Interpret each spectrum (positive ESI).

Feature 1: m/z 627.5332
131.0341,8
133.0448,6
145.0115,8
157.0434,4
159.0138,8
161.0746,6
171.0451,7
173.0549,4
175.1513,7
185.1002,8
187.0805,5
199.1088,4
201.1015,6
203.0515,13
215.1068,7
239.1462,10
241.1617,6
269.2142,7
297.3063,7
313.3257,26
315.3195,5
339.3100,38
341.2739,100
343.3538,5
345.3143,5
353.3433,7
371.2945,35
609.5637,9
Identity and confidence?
Ion formula C41H71O4+; adduct and structure open. A better scan would help confirm this. Some main peaks are unassigned, so the spectrum may be mixed. Elutes at 48.7 min.

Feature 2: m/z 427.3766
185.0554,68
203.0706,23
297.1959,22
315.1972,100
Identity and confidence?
Ion formula probably C26H51O4+. Some main peaks are unassigned, so the spectrum may be mixed. Elutes at 47.7 min.

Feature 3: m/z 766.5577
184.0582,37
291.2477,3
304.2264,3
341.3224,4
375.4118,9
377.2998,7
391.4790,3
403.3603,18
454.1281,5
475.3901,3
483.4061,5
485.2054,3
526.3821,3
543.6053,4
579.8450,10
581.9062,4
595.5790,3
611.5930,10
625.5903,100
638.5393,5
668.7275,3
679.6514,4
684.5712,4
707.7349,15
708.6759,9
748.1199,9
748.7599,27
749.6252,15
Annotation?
Ion formula probably C40H81NO10P+. Elutes at 48.9 min.

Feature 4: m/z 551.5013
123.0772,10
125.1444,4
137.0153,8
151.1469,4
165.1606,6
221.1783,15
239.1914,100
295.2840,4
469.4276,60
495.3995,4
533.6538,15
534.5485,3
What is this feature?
Ion formula C35H67O4+; adduct and structure open. A better scan would help confirm this. Some main peaks are unassigned, so the spectrum may be mixed. Elutes at 47.8 min.

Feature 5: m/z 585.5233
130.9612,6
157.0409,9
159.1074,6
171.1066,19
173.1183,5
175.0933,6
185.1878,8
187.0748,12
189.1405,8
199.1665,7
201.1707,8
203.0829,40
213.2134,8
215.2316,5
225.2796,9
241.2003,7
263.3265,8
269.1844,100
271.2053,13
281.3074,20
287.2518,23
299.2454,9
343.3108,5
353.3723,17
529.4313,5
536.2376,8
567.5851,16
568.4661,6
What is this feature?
Ion formula probably C39H69O3+. A better scan would help confirm this. Some main peaks are unassigned, so the spectrum may be mixed. Elutes at 47.8 min.

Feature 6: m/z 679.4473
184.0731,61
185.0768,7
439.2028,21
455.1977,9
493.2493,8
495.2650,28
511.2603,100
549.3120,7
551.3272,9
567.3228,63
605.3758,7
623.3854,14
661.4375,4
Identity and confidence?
Precursor loses C4H8 to 623.3854. Candidate ion formulas, none certain: C44H59N2O4+ 0.19. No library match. Elutes at 48.9 min.

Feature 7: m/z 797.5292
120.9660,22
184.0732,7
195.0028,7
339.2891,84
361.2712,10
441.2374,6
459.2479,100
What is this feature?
Ion formula probably C42H79NaO10P+. Elutes at 47.4 min.
Peak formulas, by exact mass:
m/z 195.0028 C3H9NaO6P+
m/z 339.2891 C21H39O3+
m/z 361.2712 C21H38NaO3+
m/z 441.2374 C21H39NaO6P+
m/z 459.2479 C21H41NaO7P+

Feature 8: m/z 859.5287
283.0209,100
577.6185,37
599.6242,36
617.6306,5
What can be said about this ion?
Tentatively the lipid PI 34:1 (C43H81O13P, [M+Na]+). Elutes at 48.5 min.

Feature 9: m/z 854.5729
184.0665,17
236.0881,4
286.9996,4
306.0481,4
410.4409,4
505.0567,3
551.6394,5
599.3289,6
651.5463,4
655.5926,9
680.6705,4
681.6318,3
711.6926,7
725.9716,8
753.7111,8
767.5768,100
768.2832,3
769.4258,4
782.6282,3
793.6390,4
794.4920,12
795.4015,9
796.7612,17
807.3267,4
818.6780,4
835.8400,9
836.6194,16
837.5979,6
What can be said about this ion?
Tentatively the lipid PI 34:1 (C43H81O13P, [M+NH4]+). A better scan would help confirm this. Elutes at 48.3 min.
Peak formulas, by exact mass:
m/z 767.5768 C41H84O10P+ loss of C2HNO3
m/z 794.4920 C40H75O13P+•

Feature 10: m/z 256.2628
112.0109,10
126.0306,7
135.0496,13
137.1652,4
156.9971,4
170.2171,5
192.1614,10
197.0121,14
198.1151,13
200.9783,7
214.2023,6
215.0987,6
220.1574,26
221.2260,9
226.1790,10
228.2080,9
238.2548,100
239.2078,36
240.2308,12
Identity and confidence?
Ion formula probably C16H34NO+. Some main peaks are unassigned, so the spectrum may be mixed. Elutes at 47.3 min.

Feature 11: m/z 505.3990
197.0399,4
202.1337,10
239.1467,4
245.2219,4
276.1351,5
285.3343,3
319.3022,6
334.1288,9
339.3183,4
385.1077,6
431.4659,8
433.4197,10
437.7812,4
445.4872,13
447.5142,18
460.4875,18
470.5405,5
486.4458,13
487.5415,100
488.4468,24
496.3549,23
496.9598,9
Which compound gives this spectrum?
Ion formula probably C30H53N2O4+. A better scan would help confirm this. Some main peaks are unassigned, so the spectrum may be mixed. Elutes at 47.9 min.

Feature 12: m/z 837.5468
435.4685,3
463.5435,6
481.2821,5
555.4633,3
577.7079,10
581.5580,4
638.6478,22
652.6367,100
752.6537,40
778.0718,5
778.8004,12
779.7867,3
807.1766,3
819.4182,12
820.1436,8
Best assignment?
Ion formula probably C43H82O13P+. This ion alone may not settle the call. Some main peaks are unassigned, so the spectrum may be mixed. Elutes at 48.6 min.

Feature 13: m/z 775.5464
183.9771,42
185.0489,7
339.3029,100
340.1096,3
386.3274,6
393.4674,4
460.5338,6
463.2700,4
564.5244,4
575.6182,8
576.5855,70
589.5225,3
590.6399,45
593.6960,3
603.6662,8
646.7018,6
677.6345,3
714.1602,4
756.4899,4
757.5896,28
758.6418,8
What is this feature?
Ion formula probably C42H80O10P+. A better scan would help confirm this. Elutes at 47.5 min.
Peak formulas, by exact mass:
m/z 339.3029 C25H39+

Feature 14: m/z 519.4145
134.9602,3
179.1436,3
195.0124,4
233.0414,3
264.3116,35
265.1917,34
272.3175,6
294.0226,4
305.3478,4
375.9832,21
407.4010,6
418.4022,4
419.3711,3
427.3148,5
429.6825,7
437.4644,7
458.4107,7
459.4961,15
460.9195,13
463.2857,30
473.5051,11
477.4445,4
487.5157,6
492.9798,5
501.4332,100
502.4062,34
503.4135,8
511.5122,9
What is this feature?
Ion formula probably C31H55N2O4+. A better scan would help confirm this. Some main peaks are unassigned, so the spectrum may be mixed. Elutes at 47.5 min.

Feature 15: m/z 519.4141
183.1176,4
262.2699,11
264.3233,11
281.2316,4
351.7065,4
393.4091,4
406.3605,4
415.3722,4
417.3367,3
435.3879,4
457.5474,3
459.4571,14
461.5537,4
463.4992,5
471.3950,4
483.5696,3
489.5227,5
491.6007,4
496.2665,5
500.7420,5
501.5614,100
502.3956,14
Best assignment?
Ion formula probably C31H55N2O4+. A better scan would help confirm this. Some main peaks are unassigned, so the spectrum may be mixed. Elutes at 48.4 min.

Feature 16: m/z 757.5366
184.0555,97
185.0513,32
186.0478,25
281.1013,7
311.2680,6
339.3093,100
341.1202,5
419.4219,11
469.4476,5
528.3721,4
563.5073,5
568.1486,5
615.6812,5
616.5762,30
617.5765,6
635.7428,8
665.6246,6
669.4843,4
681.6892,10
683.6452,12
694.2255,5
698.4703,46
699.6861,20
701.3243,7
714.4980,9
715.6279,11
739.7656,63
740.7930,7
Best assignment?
Ion formula probably C42H78O9P+. A better scan would help confirm this. Some main peaks are unassigned, so the spectrum may be mixed. Elutes at 48.2 min.

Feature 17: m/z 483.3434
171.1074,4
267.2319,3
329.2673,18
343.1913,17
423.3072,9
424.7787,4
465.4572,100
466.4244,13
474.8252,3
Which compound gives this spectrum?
Ion formula C29H48NaO4+; adduct and structure open. A better scan would help confirm this. Some main peaks are unassigned, so the spectrum may be mixed. Elutes at 47.6 min.

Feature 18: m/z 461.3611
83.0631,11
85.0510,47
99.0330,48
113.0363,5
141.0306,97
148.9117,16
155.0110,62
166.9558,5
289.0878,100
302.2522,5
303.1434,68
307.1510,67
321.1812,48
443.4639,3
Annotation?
Ion formula C29H49O4+; adduct and structure open. A better scan would help confirm this. Some main peaks are unassigned, so the spectrum may be mixed. Elutes at 48.2 min.

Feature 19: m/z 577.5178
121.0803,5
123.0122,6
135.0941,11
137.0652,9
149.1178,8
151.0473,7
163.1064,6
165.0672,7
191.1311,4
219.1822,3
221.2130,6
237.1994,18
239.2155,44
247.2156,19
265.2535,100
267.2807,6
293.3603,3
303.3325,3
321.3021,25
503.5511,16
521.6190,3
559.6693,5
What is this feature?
Ion formula probably C37H69O4+. Elutes at 48.3 min.

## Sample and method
Sample origin: Homo sapiens
Acquired on: LTQ Orbitrap Velos
Run details: treatment: icMERS-CoV infection; method: lipidomics, positive mode; material: Calu-3 2B4 cells; time: 3 hours
Dataset: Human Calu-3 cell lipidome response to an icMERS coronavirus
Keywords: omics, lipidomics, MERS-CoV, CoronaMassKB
